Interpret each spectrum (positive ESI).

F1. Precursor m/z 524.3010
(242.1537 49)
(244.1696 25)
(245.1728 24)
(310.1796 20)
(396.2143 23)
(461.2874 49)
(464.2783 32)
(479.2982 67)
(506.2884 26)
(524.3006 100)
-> No confident formula. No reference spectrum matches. Observed at 5.3 min.

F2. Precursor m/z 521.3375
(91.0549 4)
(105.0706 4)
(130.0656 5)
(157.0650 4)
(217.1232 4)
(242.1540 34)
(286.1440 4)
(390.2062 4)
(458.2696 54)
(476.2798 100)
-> Ranked ion formulas (unconfirmed): C32H45N2O4+ 0.49. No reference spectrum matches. Observed at 5.3 min.

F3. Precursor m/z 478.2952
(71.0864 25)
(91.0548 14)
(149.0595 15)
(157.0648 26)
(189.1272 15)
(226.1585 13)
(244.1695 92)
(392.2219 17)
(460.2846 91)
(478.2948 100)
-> Ion formula probably C30H40NO4+. Observed at 5.3 min.
Assigned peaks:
  m/z 71.0864 C5H11+
  m/z 91.0548 C7H7+
  m/z 149.0595 C9H9O2+
  m/z 157.0648 C11H9O+
  m/z 189.1272 C13H17O+
  m/z 460.2846 C30H38NO3+ (H2O lost)
  m/z 478.2948 precursor

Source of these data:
Species: Secamone ligustrifolia
Acquired on: Q Exactive
Study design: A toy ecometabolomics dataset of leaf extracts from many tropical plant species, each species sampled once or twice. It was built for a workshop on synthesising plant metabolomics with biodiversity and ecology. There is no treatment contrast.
Preparation in this study: Leaves extracted with 100% ethyl acetate, C18 solid phase extraction, reverse phase C18 LC-MS on Q Exactive, positive electrospray ionization.
Material: leaves
Method: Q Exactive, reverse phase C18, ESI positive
Extract: ethyl acetate (100%)
Data set: sdiv ecometabolomics toydataset
Tags: ecometabolomics
